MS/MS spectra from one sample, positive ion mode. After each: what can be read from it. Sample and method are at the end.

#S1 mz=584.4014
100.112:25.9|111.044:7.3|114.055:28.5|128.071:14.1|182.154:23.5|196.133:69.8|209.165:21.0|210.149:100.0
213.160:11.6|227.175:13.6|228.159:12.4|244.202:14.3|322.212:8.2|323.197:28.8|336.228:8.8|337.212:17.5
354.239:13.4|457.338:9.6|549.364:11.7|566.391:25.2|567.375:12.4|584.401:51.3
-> C29H54N5O7+; most likely C29H53N5O7 as [M+H]+. No structure assigned. Confidence 0.84. RT = 281 s.
Fragment ions: 100.112 C6H14N+; 111.044 C6H7O2+; 114.055 C5H8NO2+; 128.071 C6H10NO2+; 182.154 C11H20NO+; 196.133 C11H18NO2+; 209.165 C12H21N2O+; 210.149 C12H20NO2+; 213.160 C11H21N2O2+; 227.175 C12H23N2O2+; 228.159 C12H22NO3+; 244.202 C12H26N3O2+; 322.212 C17H28N3O3+; 323.197 C17H27N2O4+; 336.228 C18H30N3O3+; 337.212 C18H29N2O4+; 354.239 C18H32N3O4+; 457.338 C23H45N4O5+; 549.364 C29H49N4O6+ (loss of H2O + NH3); 566.391 C29H52N5O6+ (loss of H2O); 567.375 C29H51N4O7+ (loss of NH3); 584.401 C29H54N5O7+ (precursor)

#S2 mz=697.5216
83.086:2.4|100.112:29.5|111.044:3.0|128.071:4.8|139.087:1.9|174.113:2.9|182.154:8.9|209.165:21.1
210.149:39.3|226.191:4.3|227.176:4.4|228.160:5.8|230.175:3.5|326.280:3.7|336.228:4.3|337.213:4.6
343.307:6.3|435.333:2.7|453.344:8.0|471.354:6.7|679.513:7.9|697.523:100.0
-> [M+H]+ of C36H68N6O7; best candidate, uncertain: NCCCCCCNC(=O)CCCCC(=O)NCCCCCCNC(=O)CCCCC(=O)NCCCCCCNC(=O)CCCCC(=O)O. Confidence 0.68. RT = 282 s.
Fragment ions: 83.086 C6H11+; 100.112 C6H14N+; 111.044 C6H7O2+; 128.071 C6H10NO2+; 139.087 C7H11N2O+; 174.113 C8H16NO3+; 182.154 C11H20NO+; 209.165 C12H21N2O+; 210.149 C12H20NO2+; 226.191 C12H24N3O+; 227.176 C12H23N2O2+; 228.160 C12H22NO3+; 230.175 C12H24NO3+; 326.280 C18H36N3O2+; 336.228 C18H30N3O3+; 337.213 C18H29N2O4+; 343.307 C18H39N4O2+; 453.344 C24H45N4O4+; 471.354 C24H47N4O5+; 679.513 C36H67N6O6+ (loss of H2O); 697.523 C36H69N6O7+ (precursor)
Possible structures for C36H68N6O7 [M+H]+ (probability): NCCCCCCNC(=O)CCCCC(=O)NCCCCCCNC(=O)CCCCC(=O)NCCCCCCNC(=O)CCCCC(=O)O: 0.68; other: 0.32

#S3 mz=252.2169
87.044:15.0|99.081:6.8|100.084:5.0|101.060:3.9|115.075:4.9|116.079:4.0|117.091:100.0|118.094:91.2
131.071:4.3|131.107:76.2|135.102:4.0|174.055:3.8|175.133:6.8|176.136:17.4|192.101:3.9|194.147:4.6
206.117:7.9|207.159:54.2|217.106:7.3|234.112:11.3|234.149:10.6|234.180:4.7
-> C12H30NO4+; most likely C12H26O4 as [M+NH4]+. No structure assigned. Confidence 0.89. RT = 282 s.
Fragment ions: 87.044 C4H7O2+; 99.081 C6H11O+; 115.075 C6H11O2+; 117.091 C6H13O2+; 131.071 C6H11O3+; 131.107 C7H15O2+; 175.133 C9H19O3+ (loss of C3H11NO); 207.159 C10H23O4+ (loss of C2H7N)

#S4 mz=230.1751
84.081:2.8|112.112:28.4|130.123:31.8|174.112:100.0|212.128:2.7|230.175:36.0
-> Likely Icaridin, CCC(C)OC(=O)N1CCCCC1CCO (C12H23NO3, [M+H]+). Likely class: Piperidines. Confidence 0.81. RT = 286 s.
Fragment ions: 112.112 C7H14N+; 130.123 C7H16NO+ from *N1CCCCC1CCO; 174.112 C8H16NO3+ from *OC(=O)N1CCCCC1CCO; 230.175 C12H24NO3+ (precursor)
Possible structures for C12H23NO3 [M+H]+ (probability): Icaridin, CCC(C)OC(=O)N1CCCCC1CCO: 0.81; other: 0.19

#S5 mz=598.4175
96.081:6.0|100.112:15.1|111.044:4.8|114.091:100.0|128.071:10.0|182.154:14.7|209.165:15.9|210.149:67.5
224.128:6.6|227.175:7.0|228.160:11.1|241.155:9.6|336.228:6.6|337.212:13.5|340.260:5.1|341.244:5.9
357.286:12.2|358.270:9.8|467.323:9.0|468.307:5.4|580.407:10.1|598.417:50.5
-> C30H56N5O7+; most likely C30H55N5O7 as [M+H]+. No structure assigned. Likely class: Fatty Acyls. Confidence 0.88. RT = 288 s.
Fragment ions: 96.081 C6H10N+; 100.112 C6H14N+; 111.044 C6H7O2+; 114.091 C6H12NO+; 128.071 C6H10NO2+; 182.154 C11H20NO+; 209.165 C12H21N2O+; 210.149 C12H20NO2+; 224.128 C12H18NO3+; 227.175 C12H23N2O2+; 228.160 C12H22NO3+; 241.155 C12H21N2O3+; 336.228 C18H30N3O3+; 337.212 C18H29N2O4+; 340.260 C18H34N3O3+; 341.244 C18H33N2O4+; 357.286 C18H37N4O3+; 358.270 C18H36N3O4+; 467.323 C24H43N4O5+; 468.307 C24H42N3O6+; 580.407 C30H54N5O6+ (loss of H2O); 598.417 C30H56N5O7+ (precursor)

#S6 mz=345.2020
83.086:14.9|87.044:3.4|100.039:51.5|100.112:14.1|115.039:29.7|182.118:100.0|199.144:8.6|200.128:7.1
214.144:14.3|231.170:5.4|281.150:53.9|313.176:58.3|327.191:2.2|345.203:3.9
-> Likely COC(=O)CCC(=O)NCCCCCCNC(=O)CCC(=O)OC (C16H28N2O6, [M+H]+). Confidence 0.71. RT = 289 s.
Fragment ions: 83.086 C6H11+; 100.039 C4H6NO2+; 100.112 C6H14N+; 115.039 C5H7O3+ from *C(=O)CCC(=O)OC; 182.118 C10H16NO2+; 199.144 C10H19N2O2+; 200.128 C10H18NO3+ from *CCCCCNC(=O)CCC(=O)OC; 214.144 C11H20NO3+ from *CCCCCCNC(=O)CCC(=O)OC; 231.170 C11H23N2O3+ from *NCCCCCCNC(=O)CCC(=O)OC; 281.150 C14H21N2O4+ (loss of C2H8O2); 313.176 C15H25N2O5+ (loss of CH4O); 345.203 C16H29N2O6+ (precursor)
Possible structures for C16H28N2O6 [M+H]+ (probability): COC(=O)CCC(=O)NCCCCCCNC(=O)CCC(=O)OC: 0.71; other: 0.29

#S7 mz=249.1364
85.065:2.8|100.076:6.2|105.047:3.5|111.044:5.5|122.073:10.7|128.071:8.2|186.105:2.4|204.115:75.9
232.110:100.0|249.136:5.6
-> C11H22ClN2O2+; most likely C11H21ClN2O2 as [M+H]+. No structure assigned. Likely class: Fatty Acyls. Confidence 0.89. RT = 289 s.
Fragment ions: 100.076 C5H10NO+; 111.044 C6H7O2+; 122.073 C5H13ClN+; 128.071 C6H10NO2+; 204.115 C10H19ClNO+ (loss of CH3NO); 232.110 C11H19ClNO2+ (loss of NH3); 249.136 C11H22ClN2O2+ (precursor)
Possible structures for C11H21ClN2O2 [M+H]+ (probability): NC(=O)CCCCC(=O)NCCCCCCl (in silico): 0.21; other: 0.79

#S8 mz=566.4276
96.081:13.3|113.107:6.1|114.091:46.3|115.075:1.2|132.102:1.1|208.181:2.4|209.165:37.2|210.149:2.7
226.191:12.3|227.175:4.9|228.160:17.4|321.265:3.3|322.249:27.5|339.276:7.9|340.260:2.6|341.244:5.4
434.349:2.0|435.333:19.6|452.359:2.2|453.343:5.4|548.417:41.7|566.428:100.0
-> [M+H]+ of C30H55N5O5; best candidate, uncertain: O=C1CCCCCNC(=O)CCCCCNC(=O)CCCCCNC(=O)CCCCCNC(=O)CCCCCN1. Confidence 0.58. RT = 289 s.
Fragment ions: 96.081 C6H10N+; 113.107 C6H13N2+; 114.091 C6H12NO+; 208.181 C12H22N3+; 209.165 C12H21N2O+; 210.149 C12H20NO2+; 226.191 C12H24N3O+; 227.175 C12H23N2O2+; 228.160 C12H22NO3+; 321.265 C18H33N4O+; 322.249 C18H32N3O2+; 339.276 C18H35N4O2+; 340.260 C18H34N3O3+; 341.244 C18H33N2O4+; 434.349 C24H44N5O2+; 435.333 C24H43N4O3+; 452.359 C24H46N5O3+; 453.343 C24H45N4O4+; 548.417 C30H54N5O4+ (loss of H2O); 566.428 C30H56N5O5+ (precursor)
Possible structures for C30H55N5O5 [M+H]+ (probability): O=C1CCCCCNC(=O)CCCCCNC(=O)CCCCCNC(=O)CCCCCNC(=O)CCCCCN1: 0.58; other: 0.42

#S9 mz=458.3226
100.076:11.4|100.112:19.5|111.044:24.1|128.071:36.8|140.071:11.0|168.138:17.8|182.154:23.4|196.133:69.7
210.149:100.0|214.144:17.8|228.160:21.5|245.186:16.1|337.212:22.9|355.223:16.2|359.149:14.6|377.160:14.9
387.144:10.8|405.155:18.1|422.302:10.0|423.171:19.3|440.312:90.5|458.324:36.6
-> C23H44N3O6+; most likely C23H43N3O6 as [M+H]+. No structure assigned. A better scan would help confirm this. Confidence 0.84. RT = 294 s.
Fragment ions: 100.076 C5H10NO+; 100.112 C6H14N+; 111.044 C6H7O2+; 128.071 C6H10NO2+; 140.071 C7H10NO2+; 168.138 C10H18NO+; 182.154 C11H20NO+; 196.133 C11H18NO2+; 210.149 C12H20NO2+; 214.144 C11H20NO3+; 228.160 C12H22NO3+; 245.186 C12H25N2O3+; 355.223 C18H31N2O5+; 422.302 C23H40N3O4+ (loss of 2 H2O); 440.312 C23H42N3O5+ (loss of H2O); 458.324 C23H44N3O6+ (precursor)

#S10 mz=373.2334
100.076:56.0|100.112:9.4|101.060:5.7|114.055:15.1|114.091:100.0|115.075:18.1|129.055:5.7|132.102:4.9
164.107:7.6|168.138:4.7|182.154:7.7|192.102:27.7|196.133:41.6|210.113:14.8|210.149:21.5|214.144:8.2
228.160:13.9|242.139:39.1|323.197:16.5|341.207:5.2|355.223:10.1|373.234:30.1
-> [M+H]+ of C18H32N2O6; a weak lead is O=C(O)CCCCCNC(=O)CCCCC(=O)NCCCCCC(=O)O or something close to it. Confidence 0.51. RT = 295 s.
Fragment ions: 100.076 C5H10NO+; 100.112 C6H14N+; 101.060 C5H9O2+; 114.055 C5H8NO2+; 114.091 C6H12NO+; 115.075 C6H11O2+; 129.055 C6H9O3+; 132.102 C6H14NO2+; 164.107 C10H14NO+; 168.138 C10H18NO+; 182.154 C11H20NO+; 192.102 C11H14NO2+; 196.133 C11H18NO2+; 210.113 C11H16NO3+; 210.149 C12H20NO2+; 214.144 C11H20NO3+; 228.160 C12H22NO3+; 242.139 C12H20NO4+; 323.197 C17H27N2O4+ (loss of CH6O2); 341.207 C17H29N2O5+ (loss of CH4O); 355.223 C18H31N2O5+ (loss of H2O); 373.234 C18H33N2O6+ (precursor)

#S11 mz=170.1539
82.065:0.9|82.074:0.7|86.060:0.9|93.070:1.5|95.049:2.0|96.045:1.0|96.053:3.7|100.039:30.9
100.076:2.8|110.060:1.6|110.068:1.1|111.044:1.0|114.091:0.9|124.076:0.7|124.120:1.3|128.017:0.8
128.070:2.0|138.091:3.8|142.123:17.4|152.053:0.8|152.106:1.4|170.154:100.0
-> The ion is C10H20NO+. A better scan would help confirm this. RT = 296 s

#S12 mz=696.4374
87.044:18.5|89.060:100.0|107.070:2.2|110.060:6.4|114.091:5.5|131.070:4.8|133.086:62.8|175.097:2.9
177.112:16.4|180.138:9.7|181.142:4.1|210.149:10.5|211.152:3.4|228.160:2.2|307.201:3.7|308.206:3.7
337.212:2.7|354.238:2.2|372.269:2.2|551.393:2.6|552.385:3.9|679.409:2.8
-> Likely HO-PEG15-OH, OCCOCCOCCOCCOCCOCCOCCOCCOCCOCCOCCOCCOCCOCCOCCO (C30H62O16, [M+NH4]+). Likely class: Organooxygen compounds. Confidence 0.86. RT = 299 s.
Fragment ions: 87.044 C4H7O2+; 89.060 C4H9O2+ from *CCOCCO; 131.070 C6H11O3+; 133.086 C6H13O3+ from *CCOCCOCCO; 177.112 C8H17O4+ from *CCOCCOCCOCCO; 180.138 C11H18NO+; 210.149 C12H20NO2+
Possible structures for C30H62O16 [M+NH4]+ (probability): HO-PEG15-OH, OCCOCCOCCOCCOCCOCCOCCOCCOCCOCCOCCOCCOCCOCCOCCO: 0.86; other: 0.14

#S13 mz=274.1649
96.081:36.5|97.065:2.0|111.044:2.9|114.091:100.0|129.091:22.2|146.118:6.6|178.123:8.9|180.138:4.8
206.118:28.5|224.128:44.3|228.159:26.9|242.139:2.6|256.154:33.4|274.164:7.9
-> [M+H]+ of C13H23NO5; best candidate, uncertain: 6-[(6-methoxy-6-oxohexyl)amino]-6-oxohexanoic acid, COC(=O)CCCCCNC(=O)CCCCC(=O)O. Likely class: Fatty Acyls. Confidence 0.67. RT = 299 s.
Fragment ions: 96.081 C6H10N+; 114.091 C6H12NO+; 129.091 C7H13O2+; 146.118 C7H16NO2+; 178.123 C11H16NO+ (loss of C2H8O4); 180.138 C11H18NO+ (loss of C2H6O4); 206.118 C12H16NO2+ (loss of CH8O3); 224.128 C12H18NO3+ (loss of CH6O2); 228.159 C12H22NO3+ (loss of CH2O2); 256.154 C13H22NO4+ (loss of H2O); 274.164 C13H24NO5+ (precursor)
Possible structures for C13H23NO5 [M+H]+ (probability): 6-[(6-methoxy-6-oxohexyl)amino]-6-oxohexanoic acid, COC(=O)CCCCCNC(=O)CCCCC(=O)O: 0.67; other: 0.33

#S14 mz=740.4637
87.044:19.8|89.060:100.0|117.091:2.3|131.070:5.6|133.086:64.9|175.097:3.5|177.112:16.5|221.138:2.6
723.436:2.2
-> Likely HO-PEG16-OH, OCCOCCOCCOCCOCCOCCOCCOCCOCCOCCOCCOCCOCCOCCOCCOCCO (C32H66O17, [M+NH4]+). Likely class: Organooxygen compounds. Confidence 0.84. RT = 300 s.
Fragment ions: 87.044 C4H7O2+; 89.060 C4H9O2+ from *CCOCCO; 131.070 C6H11O3+; 133.086 C6H13O3+ from *CCOCCOCCO; 177.112 C8H17O4+ from *CCOCCOCCOCCO
Possible structures for C32H66O17 [M+NH4]+ (probability): HO-PEG16-OH, OCCOCCOCCOCCOCCOCCOCCOCCOCCOCCOCCOCCOCCOCCOCCOCCO: 0.84; other: 0.16

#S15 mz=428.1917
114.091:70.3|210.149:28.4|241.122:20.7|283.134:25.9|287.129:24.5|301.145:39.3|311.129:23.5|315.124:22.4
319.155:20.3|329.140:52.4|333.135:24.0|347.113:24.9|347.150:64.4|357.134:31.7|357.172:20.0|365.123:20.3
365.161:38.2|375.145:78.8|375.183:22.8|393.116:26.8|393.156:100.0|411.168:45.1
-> The ion is C20H30NO9+. Confidence 1.00. RT = 302 s.
Fragment ions: 210.149 C12H20NO2+; 287.129 C17H19O4+; 311.129 C19H19O4+; 315.124 C18H19O5+; 347.113 C18H19O7+ (loss of C2H11NO2); 347.150 C19H23O6+ (loss of CH7NO3); 357.134 C20H21O6+ (loss of H9NO3); 365.123 C18H21O8+ (loss of C2H9NO); 375.145 C20H23O7+ (loss of 2 H2O + NH3)

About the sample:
Source given for the study: environmental samples
MS platform: Q Exactive
Study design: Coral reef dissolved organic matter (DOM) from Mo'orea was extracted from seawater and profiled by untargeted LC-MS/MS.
Material: seawater DOM (PPL extract)
Setting: coral reef, Mo'orea
Method: Q Exactive LC-MS/MS, PPL extract
Dataset: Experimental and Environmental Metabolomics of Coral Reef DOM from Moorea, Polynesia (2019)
